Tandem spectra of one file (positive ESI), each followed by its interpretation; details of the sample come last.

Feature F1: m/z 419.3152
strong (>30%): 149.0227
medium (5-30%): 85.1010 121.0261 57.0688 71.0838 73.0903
Likely formula C26H42O4 ([M+H]+, ion C26H43O4+). A better scan would help confirm this. Elutes at 11.1 min.
Ranked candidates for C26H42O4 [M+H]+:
- Diisononyl phthalate, CC(C)CCCCCCOC(=O)c1ccccc1C(=O)OCCCCCCC(C)C, p=26%
- Bis(3,5,5-trimethylhexyl) phthalate, CC(CCOC(=O)c1ccccc1C(=O)OCCC(C)CC(C)(C)C)CC(C)(C)C, p=9%
- CC(C)CCCCCCCOC(=O)c1ccccc1C(=O)OCCCCCC(C)C, p=5%
- something else, p=60%
Peak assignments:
- 85.1010 C6H13+
- 149.0227 C8H5O3+

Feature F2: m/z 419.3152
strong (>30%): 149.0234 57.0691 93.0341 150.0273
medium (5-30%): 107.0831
Likely formula C26H42O4 ([M+H]+, ion C26H43O4+). Elutes at 11.1 min.
Ranked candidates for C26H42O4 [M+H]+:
- Diisononyl phthalate, CC(C)CCCCCCOC(=O)c1ccccc1C(=O)OCCCCCCC(C)C, p=28%
- Bis(3,5,5-trimethylhexyl) phthalate, CC(CCOC(=O)c1ccccc1C(=O)OCCC(C)CC(C)(C)C)CC(C)(C)C, p=15%
- CC(C)CCCCCCCOC(=O)c1ccccc1C(=O)OCCCCCC(C)C, p=9%
- CC(C)CCCCCCCCOC(=O)c1ccccc1C(=O)OCCCCC(C)C, p=8%
- Dinonyl phthalate, CCCCCCCCCOC(=O)c1ccccc1C(=O)OCCCCCCCCC, p=5%
- something else, p=35%
Peak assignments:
- 57.0691 C4H9+
- 93.0341 C6H5O+
- 149.0234 C8H5O3+

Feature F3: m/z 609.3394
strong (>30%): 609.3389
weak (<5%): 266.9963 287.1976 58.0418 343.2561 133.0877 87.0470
Best ion formula, uncertain: C34H50NaO8+. A better scan would help confirm this. Elutes at 11.2 min.

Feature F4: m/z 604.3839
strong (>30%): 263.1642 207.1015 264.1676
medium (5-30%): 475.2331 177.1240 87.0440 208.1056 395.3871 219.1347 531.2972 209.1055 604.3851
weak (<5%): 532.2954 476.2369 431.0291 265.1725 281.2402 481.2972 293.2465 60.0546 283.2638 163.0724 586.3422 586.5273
[M+NH4]+ of C34H50O8, probably Cc1cc(CCC(=O)OCCOCCOCCOC(=O)CCc2cc(C)c(O)c(C(C)(C)C)c2)cc(C(C)(C)C)c1O. Elutes at 11.2 min.
Ranked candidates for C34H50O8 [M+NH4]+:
- Cc1cc(CCC(=O)OCCOCCOCCOC(=O)CCc2cc(C)c(O)c(C(C)(C)C)c2)cc(C(C)(C)C)c1O, p=73%
- Cc1cc(O)c(C(C)(C)C)cc1CCC(=O)OCCOCCOCCOC(=O)CCc1cc(C(C)(C)C)c(O)cc1C, p=5%
- something else, p=22%
Peak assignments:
- 87.0440 C4H7O2+
- 207.1015 C12H15O3+
- 263.1642 C16H23O3+
- 475.2331 C26H35O8+ (C8H19N lost)
- 531.2972 C30H43O8+ (C4H11N lost)
- 604.3851 C34H54NO8+ precursor

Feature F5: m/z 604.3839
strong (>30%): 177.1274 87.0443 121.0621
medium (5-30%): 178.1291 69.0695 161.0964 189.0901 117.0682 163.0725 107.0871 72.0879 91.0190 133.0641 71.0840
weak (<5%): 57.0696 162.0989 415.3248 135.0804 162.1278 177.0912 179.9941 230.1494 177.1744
Tentatively Cc1cc(CCC(=O)OCCOCCOCCOC(=O)CCc2cc(C)c(O)c(C(C)(C)C)c2)cc(C(C)(C)C)c1O (C34H50O8, [M+NH4]+). Elutes at 11.2 min.
Ranked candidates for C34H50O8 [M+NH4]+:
- Cc1cc(CCC(=O)OCCOCCOCCOC(=O)CCc2cc(C)c(O)c(C(C)(C)C)c2)cc(C(C)(C)C)c1O, p=69%
- Cc1cc(CCC(=O)OCCOCCOCCOC(=O)CCc2cc(C)c(O)c(C(C)(C)C)c2)cc(CC(C)C)c1O, p=3%
- something else, p=28%
Peak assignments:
- 57.0696 C4H9+
- 69.0695 C5H9+
- 87.0443 C4H7O2+
- 133.0641 C9H9O+
- 161.0964 C11H13O+
- 177.1274 C12H17O+
- 189.0901 C12H13O2+

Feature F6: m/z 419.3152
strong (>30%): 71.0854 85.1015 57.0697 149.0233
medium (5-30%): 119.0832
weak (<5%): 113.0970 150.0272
Candidate ion formulas, none certain: C26H43O4+ 0.87. If C26H43O4+: fragments: 149.0233 C8H5O3+, 113.0970 C7H13O+, 85.1015 C6H13+, 71.0854 C5H11+, 57.0697 C4H9+. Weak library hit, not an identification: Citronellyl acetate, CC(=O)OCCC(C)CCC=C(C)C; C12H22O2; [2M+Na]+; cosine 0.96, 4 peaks. Elutes at 11.2 min.

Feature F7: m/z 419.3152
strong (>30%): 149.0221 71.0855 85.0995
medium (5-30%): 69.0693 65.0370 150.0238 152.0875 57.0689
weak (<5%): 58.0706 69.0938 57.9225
The ion is C26H43O4+. A better scan would help confirm this. Elutes at 11.2 min.

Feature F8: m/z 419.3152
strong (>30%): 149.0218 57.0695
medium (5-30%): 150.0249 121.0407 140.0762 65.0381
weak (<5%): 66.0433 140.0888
The ion is C26H43O4+. A better scan would help confirm this. Some main peaks are unassigned, so the spectrum may be mixed. Elutes at 11.2 min.

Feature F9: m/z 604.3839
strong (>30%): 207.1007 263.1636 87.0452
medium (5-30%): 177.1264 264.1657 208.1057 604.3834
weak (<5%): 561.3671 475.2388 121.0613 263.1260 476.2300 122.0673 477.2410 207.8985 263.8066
[M+NH4]+ of C34H50O8, probably Cc1cc(CCC(=O)OCCOCCOCCOC(=O)CCc2cc(C)c(O)c(C(C)(C)C)c2)cc(C(C)(C)C)c1O. Elutes at 11.2 min.
Ranked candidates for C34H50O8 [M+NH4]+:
- Cc1cc(CCC(=O)OCCOCCOCCOC(=O)CCc2cc(C)c(O)c(C(C)(C)C)c2)cc(C(C)(C)C)c1O, p=73%
- Cc1cc(O)c(C(C)(C)C)cc1CCC(=O)OCCOCCOCCOC(=O)CCc1cc(C(C)(C)C)c(O)cc1C, p=5%
- something else, p=22%
Peak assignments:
- 177.1264 C12H17O+
- 207.1007 C12H15O3+
- 263.1636 C16H23O3+
- 604.3834 C34H54NO8+ precursor

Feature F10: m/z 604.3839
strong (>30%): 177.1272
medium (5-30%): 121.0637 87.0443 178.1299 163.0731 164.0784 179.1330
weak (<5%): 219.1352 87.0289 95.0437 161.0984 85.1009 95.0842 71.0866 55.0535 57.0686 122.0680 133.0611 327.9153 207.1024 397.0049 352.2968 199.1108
Tentatively Cc1cc(CCC(=O)OCCOCCOCCOC(=O)CCc2cc(C)c(O)c(C(C)(C)C)c2)cc(C(C)(C)C)c1O (C34H50O8, [M+NH4]+). Class: Benzene and substituted derivatives. A better scan would help confirm this. Elutes at 11.2 min.
Ranked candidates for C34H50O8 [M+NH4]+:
- Cc1cc(CCC(=O)OCCOCCOCCOC(=O)CCc2cc(C)c(O)c(C(C)(C)C)c2)cc(C(C)(C)C)c1O, p=62%
- something else, p=38%
Peak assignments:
- 87.0443 C4H7O2+
- 121.0637 C8H9O+
- 177.1272 C12H17O+

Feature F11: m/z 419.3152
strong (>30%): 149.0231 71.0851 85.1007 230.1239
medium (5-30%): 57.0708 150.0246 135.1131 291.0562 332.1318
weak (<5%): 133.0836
Candidate ion formulas, none certain: C26H43O4+ 0.68. The first would be C26H42O4 as [M+H]+. If C26H43O4+: main product ions: 149.0231 C8H5O3+, 85.1007 C6H13+, 71.0851 C5H11+, 57.0708 C4H9+. Elutes at 11.2 min.

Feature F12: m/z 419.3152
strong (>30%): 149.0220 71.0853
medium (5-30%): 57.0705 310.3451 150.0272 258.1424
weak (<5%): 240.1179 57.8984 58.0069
The ion is C26H43O4+. A better scan would help confirm this. Elutes at 11.2 min.

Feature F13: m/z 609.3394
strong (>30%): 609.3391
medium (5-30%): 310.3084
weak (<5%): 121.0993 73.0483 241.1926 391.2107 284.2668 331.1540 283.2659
Best ion formula, uncertain: C34H50NaO8+. A better scan would help confirm this. Elutes at 11.2 min.

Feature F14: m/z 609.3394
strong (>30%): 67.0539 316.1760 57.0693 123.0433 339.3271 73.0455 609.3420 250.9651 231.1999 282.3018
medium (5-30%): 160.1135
Tentatively Cc1cc(CCC(=O)OCCOCCOCCOC(=O)CCc2cc(C)c(O)c(C(C)(C)C)c2)cc(C(C)(C)C)c1O (C34H50O8, [M+Na]+). Class: Benzene and substituted derivatives. Another ion of the same compound would help confirm this. Elutes at 11.2 min.
Peak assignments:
- 57.0693 C4H9+
- 67.0539 C5H7+
- 123.0433 C7H7O2+
- 339.3271 C22H43O2+
- 609.3420 C34H50NaO8+ precursor

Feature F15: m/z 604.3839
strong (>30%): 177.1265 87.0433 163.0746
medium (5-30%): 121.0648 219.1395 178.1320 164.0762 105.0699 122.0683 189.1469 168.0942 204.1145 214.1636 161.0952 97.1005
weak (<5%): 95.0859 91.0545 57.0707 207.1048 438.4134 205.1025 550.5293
[M+NH4]+ of C34H50O8, probably Cc1cc(CCC(=O)OCCOCCOCCOC(=O)CCc2cc(C)c(O)c(C(C)(C)C)c2)cc(C(C)(C)C)c1O. Elutes at 11.2 min.
Ranked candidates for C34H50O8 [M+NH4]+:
- Cc1cc(CCC(=O)OCCOCCOCCOC(=O)CCc2cc(C)c(O)c(C(C)(C)C)c2)cc(C(C)(C)C)c1O, p=70%
- Cc1cc(CCC(=O)OCCOCCOCCOC(=O)CCc2cc(C)c(O)c(C(C)(C)C)c2)cc(CC(C)C)c1O, p=3%
- something else, p=27%
Peak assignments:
- 57.0707 C4H9+
- 87.0433 C4H7O2+
- 91.0545 C7H7+ benzyl/tropylium
- 95.0859 C7H11+
- 97.1005 C7H13+
- 105.0699 C8H9+
- 121.0648 C8H9O+
- 161.0952 C11H13O+
- 163.0746 C10H11O2+
- 177.1265 C12H17O+

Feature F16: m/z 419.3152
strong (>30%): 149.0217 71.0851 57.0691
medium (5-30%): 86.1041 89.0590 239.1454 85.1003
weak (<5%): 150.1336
Small ions: 89.0590 C4H9O2+, 85.1003 C6H13+, 71.0851 C5H11+, 57.0691 C4H9+. Elutes at 11.2 min.

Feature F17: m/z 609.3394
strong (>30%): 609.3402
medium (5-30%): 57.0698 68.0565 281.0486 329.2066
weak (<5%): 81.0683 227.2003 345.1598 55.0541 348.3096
Tentatively Cc1cc(CCC(=O)OCCOCCOCCOC(=O)CCc2cc(C)c(O)c(C(C)(C)C)c2)cc(C(C)(C)C)c1O (C34H50O8, [M+Na]+). Class: Benzene and substituted derivatives. Another ion of the same compound would help confirm this. Elutes at 11.2 min.
Peak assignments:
- 55.0541 C4H7+
- 57.0698 C4H9+
- 227.2003 C14H27O2+
- 329.2066 C19H30NaO3+
- 609.3402 C34H50NaO8+ precursor

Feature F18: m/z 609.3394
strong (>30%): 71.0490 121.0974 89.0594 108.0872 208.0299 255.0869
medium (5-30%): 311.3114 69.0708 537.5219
Best ion formula, uncertain: C34H50NaO8+. A better scan would help confirm this. Elutes at 11.2 min.
Peak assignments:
- 69.0708 C5H9+
- 71.0490 C4H7O+
- 255.0869 C12H15O6+

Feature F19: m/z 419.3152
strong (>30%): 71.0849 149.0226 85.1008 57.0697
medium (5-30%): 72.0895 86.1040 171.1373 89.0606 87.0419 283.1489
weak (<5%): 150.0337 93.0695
Candidate ion formulas, none certain: C26H43O4+ 0.84. The first would be C26H42O4 as [M+H]+. If C26H43O4+: fragments: 171.1373 C10H19O2+, 149.0226 C8H5O3+, 85.1008 C6H13+, 71.0849 C5H11+, 57.0697 C4H9+. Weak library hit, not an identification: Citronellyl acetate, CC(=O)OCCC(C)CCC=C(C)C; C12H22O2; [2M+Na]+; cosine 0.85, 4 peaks. Elutes at 11.2 min.

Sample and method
Sample origin: Tunicata
MS platform: 6545 Q-TOF LC/MS
Preparation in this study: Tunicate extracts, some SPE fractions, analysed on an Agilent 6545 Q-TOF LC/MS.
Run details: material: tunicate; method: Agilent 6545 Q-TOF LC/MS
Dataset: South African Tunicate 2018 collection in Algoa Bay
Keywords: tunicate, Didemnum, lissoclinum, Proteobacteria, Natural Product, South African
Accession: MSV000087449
